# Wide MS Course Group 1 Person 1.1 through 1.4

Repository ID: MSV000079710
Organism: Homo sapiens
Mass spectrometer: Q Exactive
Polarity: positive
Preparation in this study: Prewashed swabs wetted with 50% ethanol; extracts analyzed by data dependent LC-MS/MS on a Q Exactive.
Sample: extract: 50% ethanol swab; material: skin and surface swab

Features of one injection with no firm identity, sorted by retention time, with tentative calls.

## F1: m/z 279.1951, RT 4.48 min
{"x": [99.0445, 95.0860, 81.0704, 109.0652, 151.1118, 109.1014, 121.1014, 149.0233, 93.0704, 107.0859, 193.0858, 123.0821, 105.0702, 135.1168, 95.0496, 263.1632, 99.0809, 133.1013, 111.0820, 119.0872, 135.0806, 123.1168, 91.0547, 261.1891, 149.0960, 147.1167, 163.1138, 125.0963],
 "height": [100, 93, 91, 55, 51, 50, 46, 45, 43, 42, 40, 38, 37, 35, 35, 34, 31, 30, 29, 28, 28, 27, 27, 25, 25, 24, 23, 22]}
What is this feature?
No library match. Tentative formulas, best first: C17H27O3+ 0.74. Under C17H27O3+: peaks explained: 263.1632 C16H23O3+, 193.0858 C11H13O3+, 151.1118 C10H15O+, 149.0960 C10H13O+, 147.1167 C11H15+, 135.1168 C10H15+, 135.0806 C9H11O+, 125.0963 C8H13O+, 123.1168 C9H15+, 121.1014 C9H13+, 109.1014 C8H13+, 109.0652 C7H9O+, 107.0859 C8H11+, 105.0702 C8H9+, 99.0809 C6H11O+, 99.0445 C5H7O2+, 95.0860 C7H11+, 95.0496 C6H7O+, 93.0704 C7H9+, 91.0547 C7H7+, 81.0704 C6H9+.

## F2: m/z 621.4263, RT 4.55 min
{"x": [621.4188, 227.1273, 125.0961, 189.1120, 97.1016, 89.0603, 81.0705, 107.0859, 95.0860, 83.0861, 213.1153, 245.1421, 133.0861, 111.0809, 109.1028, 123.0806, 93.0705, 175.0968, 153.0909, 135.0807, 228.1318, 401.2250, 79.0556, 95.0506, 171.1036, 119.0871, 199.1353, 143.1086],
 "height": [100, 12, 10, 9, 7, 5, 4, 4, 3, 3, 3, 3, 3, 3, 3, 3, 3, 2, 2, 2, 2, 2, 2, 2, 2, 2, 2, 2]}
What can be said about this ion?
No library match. No formula scored well. Low-mass fragments fit 135.0807 C9H11O+, 125.0961 C8H13O+, 123.0806 C8H11O+, 111.0809 C7H11O+, 107.0859 C8H11+, 97.1016 C7H13+, 95.0860 C7H11+, 93.0705 C7H9+, 89.0603 C4H9O2+, 83.0861 C6H11+, 81.0705 C6H9+.

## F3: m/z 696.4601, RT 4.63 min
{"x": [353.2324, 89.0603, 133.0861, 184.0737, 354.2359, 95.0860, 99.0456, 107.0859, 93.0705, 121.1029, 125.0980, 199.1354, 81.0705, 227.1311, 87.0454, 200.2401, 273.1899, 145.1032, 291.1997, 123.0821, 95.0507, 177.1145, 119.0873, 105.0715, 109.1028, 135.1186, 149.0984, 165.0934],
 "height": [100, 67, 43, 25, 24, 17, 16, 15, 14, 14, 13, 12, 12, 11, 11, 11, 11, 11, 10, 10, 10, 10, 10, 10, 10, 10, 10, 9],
 "ann": ["C20H33O5+", "", "", "C5H15NO4P+", "", "C7H11+", "", "C8H11+", "C7H9+", "", "", "C14H17N+•", "C6H9+", "C15H17NO+•", "", "", "", "", "C21H25N+•", "", "", "", "", "", "", "", "", ""]}
Best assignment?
Tentative composition C38H67NO8P+. Likely class: Glycerophospholipids.

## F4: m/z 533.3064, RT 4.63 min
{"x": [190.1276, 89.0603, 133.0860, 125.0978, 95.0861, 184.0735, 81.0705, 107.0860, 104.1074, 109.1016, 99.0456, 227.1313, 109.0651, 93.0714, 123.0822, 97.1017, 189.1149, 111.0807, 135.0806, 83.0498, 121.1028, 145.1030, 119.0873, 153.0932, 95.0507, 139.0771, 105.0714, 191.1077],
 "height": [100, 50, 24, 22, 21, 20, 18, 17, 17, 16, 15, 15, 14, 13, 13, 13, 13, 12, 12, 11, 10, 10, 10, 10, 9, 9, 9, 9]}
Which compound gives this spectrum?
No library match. No formula scored well. Low-mass fragments fit 135.0806 C9H11O+, 111.0807 C7H11O+, 109.1016 C8H13+, 109.0651 C7H9O+, 107.0860 C8H11+, 104.1074 C5H14NO+, 97.1017 C7H13+, 95.0861 C7H11+, 89.0603 C4H9O2+, 83.0498 C5H7O+, 81.0705 C6H9+.

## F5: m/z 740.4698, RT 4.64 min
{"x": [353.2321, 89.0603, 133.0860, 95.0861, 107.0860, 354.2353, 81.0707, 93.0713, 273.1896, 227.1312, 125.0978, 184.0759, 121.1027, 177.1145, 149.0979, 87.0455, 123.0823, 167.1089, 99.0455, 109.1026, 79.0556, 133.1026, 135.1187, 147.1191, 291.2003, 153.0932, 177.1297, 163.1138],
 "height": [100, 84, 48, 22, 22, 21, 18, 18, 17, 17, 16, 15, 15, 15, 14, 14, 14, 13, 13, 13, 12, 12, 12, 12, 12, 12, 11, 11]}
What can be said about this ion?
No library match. No formula scored well. Low-mass fragments fit 107.0860 C8H11+, 95.0861 C7H11+, 89.0603 C4H9O2+, 81.0707 C6H9+.

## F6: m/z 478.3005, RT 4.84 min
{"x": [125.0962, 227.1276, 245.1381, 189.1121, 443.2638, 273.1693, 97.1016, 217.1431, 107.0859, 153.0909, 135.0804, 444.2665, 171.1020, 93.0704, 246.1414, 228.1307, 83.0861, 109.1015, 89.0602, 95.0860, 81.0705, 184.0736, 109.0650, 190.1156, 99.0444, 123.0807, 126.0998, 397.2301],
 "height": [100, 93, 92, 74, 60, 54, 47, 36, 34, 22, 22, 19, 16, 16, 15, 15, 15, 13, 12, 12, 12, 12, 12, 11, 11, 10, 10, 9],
 "ann": ["C8H13O+", "C12H19O4+", "C12H21O5+", "C9H17O4+", "C23H39O8+ loss of H2O + NH3", "C14H25O5+", "C7H13+", "C11H21O4+", "C8H11+", "C9H13O2+", "C9H11O+", "", "C9H15O3+", "C7H9+", "", "", "C6H11+", "C8H13+", "C4H9O2+", "C7H11+", "C6H9+", "C9H12O4+•", "C7H9O+", "", "C5H7O2+", "C8H11O+", "", ""]}
Annotation?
C23H44NO9+; most likely C23H40O9 as [M+NH4]+. No structure assigned.

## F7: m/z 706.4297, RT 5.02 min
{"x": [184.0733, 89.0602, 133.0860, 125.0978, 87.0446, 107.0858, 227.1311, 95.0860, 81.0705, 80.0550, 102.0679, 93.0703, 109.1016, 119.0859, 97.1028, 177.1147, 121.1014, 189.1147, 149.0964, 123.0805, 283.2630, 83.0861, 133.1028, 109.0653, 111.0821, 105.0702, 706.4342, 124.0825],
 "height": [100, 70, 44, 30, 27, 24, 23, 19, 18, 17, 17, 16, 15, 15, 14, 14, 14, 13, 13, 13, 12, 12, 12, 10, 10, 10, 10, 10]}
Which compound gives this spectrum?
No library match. Tentative formulas, best first: C35H65NO11P+ 0.11. Low-mass fragments fit 149.0964 C10H13O+, 123.0805 C8H11O+, 121.1014 C9H13+, 119.0859 C9H11+, 109.1016 C8H13+, 109.0653 C7H9O+, 107.0858 C8H11+, 105.0702 C8H9+, 95.0860 C7H11+, 93.0703 C7H9+, 89.0602 C4H9O2+, 87.0446 C4H7O2+, 83.0861 C6H11+, 81.0705 C6H9+.

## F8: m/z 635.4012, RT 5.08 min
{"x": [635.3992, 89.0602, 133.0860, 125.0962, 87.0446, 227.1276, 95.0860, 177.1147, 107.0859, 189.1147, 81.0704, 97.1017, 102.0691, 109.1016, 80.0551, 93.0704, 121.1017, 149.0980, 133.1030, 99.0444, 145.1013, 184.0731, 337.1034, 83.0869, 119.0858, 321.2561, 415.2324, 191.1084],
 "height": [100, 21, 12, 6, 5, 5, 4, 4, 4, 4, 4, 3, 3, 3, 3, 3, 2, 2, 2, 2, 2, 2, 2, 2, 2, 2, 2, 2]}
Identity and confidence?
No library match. No formula scored well. Low-mass fragments fit 145.1013 C11H13+, 125.0962 C8H13O+, 121.1017 C9H13+, 119.0858 C9H11+, 109.1016 C8H13+, 107.0859 C8H11+, 99.0444 C5H7O2+, 97.1017 C7H13+, 95.0860 C7H11+, 93.0704 C7H9+, 89.0602 C4H9O2+, 87.0446 C4H7O2+, 81.0704 C6H9+.

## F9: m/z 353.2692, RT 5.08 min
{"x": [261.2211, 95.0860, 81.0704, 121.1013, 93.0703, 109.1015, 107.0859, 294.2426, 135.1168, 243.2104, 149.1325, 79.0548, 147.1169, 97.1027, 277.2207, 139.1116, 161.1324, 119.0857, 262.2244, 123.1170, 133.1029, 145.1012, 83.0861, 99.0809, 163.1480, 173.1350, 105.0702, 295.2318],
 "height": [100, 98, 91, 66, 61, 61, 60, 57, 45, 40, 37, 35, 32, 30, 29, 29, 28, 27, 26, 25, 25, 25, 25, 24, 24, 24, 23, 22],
 "ann": ["C18H29O+ loss of C3H8O3", "C7H11+", "C6H9+", "C9H13+", "C7H9+", "C8H13+", "C8H11+", "", "C10H15+", "C18H27+", "C11H17+", "C6H7+", "C11H15+", "", "", "C9H15O+", "C12H17+", "C9H11+", "", "C9H15+", "", "C11H13+", "C6H11+", "C6H11O+", "C12H19+", "", "C8H9+", ""]}
Which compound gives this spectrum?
Tentatively the lipid MG 18:3 (C21H36O4, [M+H]+).

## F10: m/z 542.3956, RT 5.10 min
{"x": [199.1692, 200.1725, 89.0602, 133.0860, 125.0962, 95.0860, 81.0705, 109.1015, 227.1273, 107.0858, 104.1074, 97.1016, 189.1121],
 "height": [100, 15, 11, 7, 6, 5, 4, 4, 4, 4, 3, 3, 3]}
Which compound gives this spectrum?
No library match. Tentative formulas, best first: C32H52N3O4+ 0.33. Low-mass fragments fit 125.0962 C8H13O+, 89.0602 C4H9O2+.

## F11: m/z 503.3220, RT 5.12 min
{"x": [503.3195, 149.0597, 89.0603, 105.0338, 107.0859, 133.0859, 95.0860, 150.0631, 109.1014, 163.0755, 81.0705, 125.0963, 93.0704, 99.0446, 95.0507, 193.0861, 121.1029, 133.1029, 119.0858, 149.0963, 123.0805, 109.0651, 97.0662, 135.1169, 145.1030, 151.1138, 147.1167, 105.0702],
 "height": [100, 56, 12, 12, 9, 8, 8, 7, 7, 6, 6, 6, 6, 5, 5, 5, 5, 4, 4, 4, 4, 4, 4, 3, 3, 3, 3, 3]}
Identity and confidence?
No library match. No formula scored well. Low-mass fragments fit 149.0963 C10H13O+, 147.1167 C11H15+, 135.1169 C10H15+, 125.0963 C8H13O+, 123.0805 C8H11O+, 119.0858 C9H11+, 109.1014 C8H13+, 109.0651 C7H9O+, 107.0859 C8H11+, 105.0702 C8H9+, 99.0446 C5H7O2+, 95.0860 C7H11+, 93.0704 C7H9+, 89.0603 C4H9O2+, 81.0705 C6H9+.

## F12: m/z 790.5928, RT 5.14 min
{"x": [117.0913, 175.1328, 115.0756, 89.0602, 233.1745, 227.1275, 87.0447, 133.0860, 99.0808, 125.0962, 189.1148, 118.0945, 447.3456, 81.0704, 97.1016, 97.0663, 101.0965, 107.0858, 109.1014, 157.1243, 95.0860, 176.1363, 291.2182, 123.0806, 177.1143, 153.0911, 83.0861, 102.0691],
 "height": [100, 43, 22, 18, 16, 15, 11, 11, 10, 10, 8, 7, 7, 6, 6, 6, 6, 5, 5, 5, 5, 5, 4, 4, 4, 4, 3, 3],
 "ann": ["C6H13O2+", "C9H19O3+", "C6H11O2+", "C4H9O2+", "C12H25O4+", "C12H19O4+", "C4H7O2+", "", "C6H11O+", "C8H13O+", "", "", "", "C6H9+", "C7H13+", "", "C6H13O+", "C8H11+", "C8H13+", "", "C7H11+", "", "C15H31O5+", "C8H11O+", "", "", "", ""]}
Best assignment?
[M+NH4]+ of C39H80O14; best candidate, uncertain: CC(O)COC(C)COC(C)COC(C)COC(C)COC(C)COC(C)COC(C)COC(C)COC(C)COC(C)COC(C)COC(C)CO. This scan alone may not settle the call.
Structure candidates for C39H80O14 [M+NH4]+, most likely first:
  CC(O)COC(C)COC(C)COC(C)COC(C)COC(C)COC(C)COC(C)COC(C)COC(C)COC(C)COC(C)COC(C)CO: 0.55
  other: 0.45

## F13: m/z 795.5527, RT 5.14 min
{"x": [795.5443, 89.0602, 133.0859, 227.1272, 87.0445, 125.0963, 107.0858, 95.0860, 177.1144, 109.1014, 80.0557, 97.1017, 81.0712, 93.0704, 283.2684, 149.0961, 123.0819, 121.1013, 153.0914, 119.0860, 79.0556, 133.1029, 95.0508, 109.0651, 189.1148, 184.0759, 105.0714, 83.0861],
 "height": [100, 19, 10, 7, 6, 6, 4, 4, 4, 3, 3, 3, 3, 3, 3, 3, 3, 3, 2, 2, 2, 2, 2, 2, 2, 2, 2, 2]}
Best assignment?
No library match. No formula scored well. Low-mass fragments fit 149.0961 C10H13O+, 125.0963 C8H13O+, 121.1013 C9H13+, 119.0860 C9H11+, 109.1014 C8H13+, 109.0651 C7H9O+, 107.0858 C8H11+, 97.1017 C7H13+, 95.0860 C7H11+, 93.0704 C7H9+, 89.0602 C4H9O2+, 87.0445 C4H7O2+, 83.0861 C6H11+.

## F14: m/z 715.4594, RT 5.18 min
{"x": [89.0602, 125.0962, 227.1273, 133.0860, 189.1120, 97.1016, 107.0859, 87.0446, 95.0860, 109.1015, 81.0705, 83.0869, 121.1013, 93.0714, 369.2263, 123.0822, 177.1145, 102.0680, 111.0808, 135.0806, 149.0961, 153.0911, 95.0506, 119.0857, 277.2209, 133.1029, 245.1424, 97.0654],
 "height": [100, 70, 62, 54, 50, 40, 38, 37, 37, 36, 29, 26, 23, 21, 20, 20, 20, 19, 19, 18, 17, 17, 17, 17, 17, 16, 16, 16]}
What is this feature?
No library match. No formula scored well. Low-mass fragments fit 149.0961 C10H13O+, 135.0806 C9H11O+, 125.0962 C8H13O+, 121.1013 C9H13+, 119.0857 C9H11+, 111.0808 C7H11O+, 109.1015 C8H13+, 107.0859 C8H11+, 97.1016 C7H13+, 97.0654 C6H9O+, 95.0860 C7H11+, 89.0602 C4H9O2+, 87.0446 C4H7O2+, 81.0705 C6H9+.

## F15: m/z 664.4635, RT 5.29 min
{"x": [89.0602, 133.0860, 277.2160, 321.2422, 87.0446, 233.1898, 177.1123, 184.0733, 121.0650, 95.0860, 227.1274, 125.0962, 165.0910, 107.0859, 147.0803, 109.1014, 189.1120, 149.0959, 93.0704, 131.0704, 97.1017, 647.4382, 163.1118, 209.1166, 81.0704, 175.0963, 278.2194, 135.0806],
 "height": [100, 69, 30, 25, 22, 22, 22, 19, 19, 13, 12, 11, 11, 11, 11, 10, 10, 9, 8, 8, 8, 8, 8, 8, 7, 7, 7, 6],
 "ann": ["C4H9O2+", "", "C18H29O2+", "C20H33O3+", "C4H7O2+", "C16H25O+", "C8H17O4+", "C9H12O4+•", "C8H9O+", "C7H11+", "C12H19O4+", "C8H13O+", "C10H13O2+", "C8H11+", "C10H11O+", "C8H13+", "C9H17O4+", "C10H13O+", "C7H9+", "C6H11O3+", "C7H13+", "C34H63O11+ loss of NH3", "C11H15O+", "C12H17O3+", "C6H9+", "C8H15O4+", "", "C9H11O+"]}
Which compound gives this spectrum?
C34H66NO11+; most likely C34H62O11 as [M+NH4]+. No structure assigned.
Structure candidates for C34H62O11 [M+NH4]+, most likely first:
  Oxtoxynol-10, CC(C)(C)CC(C)(C)c1ccc(OCCOCCOCCOCCOCCOCCOCCOCCOCCOCCO)cc1: 0.28
  CCCCCCCCc1ccc(OCCOCCOCCOCCOCCOCCOCCOCCOCCOCCO)cc1: 0.10
  other: 0.62

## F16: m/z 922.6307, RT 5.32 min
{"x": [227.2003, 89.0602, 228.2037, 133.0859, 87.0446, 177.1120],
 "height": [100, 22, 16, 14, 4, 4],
 "ann": ["C14H27O2+", "C4H9O2+", "", "", "C4H7O2+", "C8H17O4+"]}
What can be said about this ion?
[M+NH4]+ of C44H88O18; a weak lead is CCCCCCCCCCCC(=O)OCCOCCOCCOCCOCCOCCOCCOCCOCCOCCOCCOCCOCCOCCOCCOCCO or something close to it. Likely class: Fatty Acyls.
Structure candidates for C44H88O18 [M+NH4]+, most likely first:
  CCCCCCCCCCCC(=O)OCCOCCOCCOCCOCCOCCOCCOCCOCCOCCOCCOCCOCCOCCOCCOCCO: 0.53
  other: 0.47

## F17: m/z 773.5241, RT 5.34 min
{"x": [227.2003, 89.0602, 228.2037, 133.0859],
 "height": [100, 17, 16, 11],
 "ann": ["C14H27O2+", "C4H9O2+", "", ""]}
Best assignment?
[M+H]+ of C38H76O15; probably CCCCCCCCCCCC(=O)OCCOCCOCCOCCOCCOCCOCCOCCOCCOCCOCCOCCOCCO or a near isomer. Likely class: Fatty Acyls.
Structure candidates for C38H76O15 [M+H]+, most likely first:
  CCCCCCCCCCCC(=O)OCCOCCOCCOCCOCCOCCOCCOCCOCCOCCOCCOCCOCCO: 0.73
  other: 0.27

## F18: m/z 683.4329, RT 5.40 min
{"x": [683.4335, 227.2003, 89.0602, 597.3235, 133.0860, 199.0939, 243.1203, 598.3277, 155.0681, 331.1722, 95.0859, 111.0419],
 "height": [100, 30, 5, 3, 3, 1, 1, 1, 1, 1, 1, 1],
 "ann": ["C35H64NaO11+ (precursor)", "C14H27O2+", "C4H9O2+", "C29H50NaO11+ loss of C6H14", "", "C8H16NaO4+", "C10H20NaO5+", "", "", "", "", ""]}
What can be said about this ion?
[M+Na]+ of C35H64O11; a weak lead is CCCCCCCCCc1ccc(OCCOCCOCCOCCOCCOCCOCCOCCOCCOCCO)cc1 or something close to it. Another ion of the same compound would help confirm this.

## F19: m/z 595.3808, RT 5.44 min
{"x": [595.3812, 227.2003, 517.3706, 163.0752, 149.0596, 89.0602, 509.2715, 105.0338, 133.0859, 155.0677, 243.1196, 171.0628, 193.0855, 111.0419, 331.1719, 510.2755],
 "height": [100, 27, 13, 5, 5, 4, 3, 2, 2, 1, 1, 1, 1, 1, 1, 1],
 "ann": ["C31H56NaO9+ (precursor)", "C14H27O2+", "", "C10H11O2+", "C9H9O2+", "", "C25H42NaO9+ loss of C6H14", "C7H5O+", "", "C6H12NaO3+", "", "", "", "", "", ""]}
Identity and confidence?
Tentative composition C31H56NaO9+. This scan alone may not settle the call.
Structure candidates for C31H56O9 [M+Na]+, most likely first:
  CCCCCCC(C)(C)c1ccc(OCCOCCOCCOCCOCCOCCOCCOCCO)cc1: 0.12
  other: 0.88
